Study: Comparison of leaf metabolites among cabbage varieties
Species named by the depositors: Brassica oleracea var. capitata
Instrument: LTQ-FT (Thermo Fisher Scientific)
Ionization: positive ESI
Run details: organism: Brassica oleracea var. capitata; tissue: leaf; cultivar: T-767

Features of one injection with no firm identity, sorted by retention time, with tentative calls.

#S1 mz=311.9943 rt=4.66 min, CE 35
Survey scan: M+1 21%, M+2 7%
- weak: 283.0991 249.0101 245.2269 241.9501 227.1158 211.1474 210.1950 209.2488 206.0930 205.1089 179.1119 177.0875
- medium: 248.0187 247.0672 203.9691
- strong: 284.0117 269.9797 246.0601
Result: Likely inorganic or metal-containing ion. This scan alone may not settle the call.

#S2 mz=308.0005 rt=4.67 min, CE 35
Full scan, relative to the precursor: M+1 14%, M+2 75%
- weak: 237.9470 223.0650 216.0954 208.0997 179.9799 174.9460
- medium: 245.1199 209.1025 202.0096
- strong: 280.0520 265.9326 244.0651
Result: Likely inorganic or metal-containing ion. This scan alone may not settle the call.

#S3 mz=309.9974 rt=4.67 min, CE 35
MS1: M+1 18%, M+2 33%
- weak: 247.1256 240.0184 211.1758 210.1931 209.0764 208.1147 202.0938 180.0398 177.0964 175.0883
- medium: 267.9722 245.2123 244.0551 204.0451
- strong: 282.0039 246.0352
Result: Likely inorganic or metal-containing ion. This scan alone may not settle the call.

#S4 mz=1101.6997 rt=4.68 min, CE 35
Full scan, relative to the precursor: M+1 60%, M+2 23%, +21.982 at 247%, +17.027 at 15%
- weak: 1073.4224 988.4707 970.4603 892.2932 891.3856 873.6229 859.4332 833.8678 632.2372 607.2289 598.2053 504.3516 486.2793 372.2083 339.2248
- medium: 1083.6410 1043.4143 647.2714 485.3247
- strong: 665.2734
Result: [M+H]+ of C60H92N8O11; a weak lead is Aureobasidin A, CCC(C)C1NC(=O)C2CCCN2C(=O)C(Cc2ccccc2)N(C)C(=O)C(Cc2ccccc2)NC(=O)C(C(C)C)N(C)C(=O)C(C(C)CC)OC(=O)C(C(C)(C)O)N(C)C(=O)C(CC(C)C)NC(=O)C(C(C)C)N(C)C1=O or something close to it.
Ranked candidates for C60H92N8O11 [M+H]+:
  Aureobasidin A, CCC(C)C1NC(=O)C2CCCN2C(=O)C(Cc2ccccc2)N(C)C(=O)C(Cc2ccccc2)NC(=O)C(C(C)C)N(C)C(=O)C(C(C)CC)OC(=O)C(C(C)(C)O)N(C)C(=O)C(CC(C)C)NC(=O)C(C(C)C)N(C)C1=O: 56%
  none of these: 44%

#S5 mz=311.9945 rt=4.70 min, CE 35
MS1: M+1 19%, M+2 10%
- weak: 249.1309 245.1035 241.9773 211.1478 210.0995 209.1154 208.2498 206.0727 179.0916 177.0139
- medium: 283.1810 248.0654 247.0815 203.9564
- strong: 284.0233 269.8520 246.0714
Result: Likely inorganic or metal-containing ion. This scan alone may not settle the call.

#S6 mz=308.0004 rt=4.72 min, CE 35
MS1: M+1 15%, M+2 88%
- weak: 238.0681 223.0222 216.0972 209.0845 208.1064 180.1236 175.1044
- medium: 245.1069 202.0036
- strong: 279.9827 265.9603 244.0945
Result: Likely inorganic or metal-containing ion. This scan alone may not settle the call.

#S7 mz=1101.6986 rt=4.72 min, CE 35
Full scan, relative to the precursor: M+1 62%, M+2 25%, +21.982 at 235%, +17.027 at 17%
- weak: 1082.9806 988.3417 970.4454 892.4674 891.4075 875.2626 834.3461 745.3449 632.3257 607.2664 598.4265 536.2042 504.2974 486.2386 391.3040 372.2255 357.2647 339.1533
- medium: 1083.6013 1043.3903 647.3387 485.3250
- strong: 665.2367 [C30H33N8O10+]
Result: [M+H]+ of C60H92N8O11; a weak lead is Aureobasidin A, CCC(C)C1NC(=O)C2CCCN2C(=O)C(Cc2ccccc2)N(C)C(=O)C(Cc2ccccc2)NC(=O)C(C(C)C)N(C)C(=O)C(C(C)CC)OC(=O)C(C(C)(C)O)N(C)C(=O)C(CC(C)C)NC(=O)C(C(C)C)N(C)C1=O or something close to it. This scan alone may not settle the call.
Ranked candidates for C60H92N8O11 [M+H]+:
  Aureobasidin A, CCC(C)C1NC(=O)C2CCCN2C(=O)C(Cc2ccccc2)N(C)C(=O)C(Cc2ccccc2)NC(=O)C(C(C)C)N(C)C(=O)C(C(C)CC)OC(=O)C(C(C)(C)O)N(C)C(=O)C(CC(C)C)NC(=O)C(C(C)C)N(C)C1=O: 52%
  CCC(C)C1OC(=O)C(C(C)(C)O)N(C)C(=O)C(CC(C)C)NC(=O)C(C(C)C)N(C)C(=O)C(CC(C)C)NC(=O)C2CCCN2C(=O)C(Cc2ccccc2)N(C)C(=O)C(Cc2ccccc2)NC(=O)C(C(C)C)N(C)C1=O: 4%
  none of these: 44%

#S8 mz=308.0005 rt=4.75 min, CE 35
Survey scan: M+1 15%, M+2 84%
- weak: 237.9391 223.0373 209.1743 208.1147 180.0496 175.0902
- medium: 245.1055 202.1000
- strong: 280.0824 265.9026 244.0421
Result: Likely inorganic or metal-containing ion. This scan alone may not settle the call.
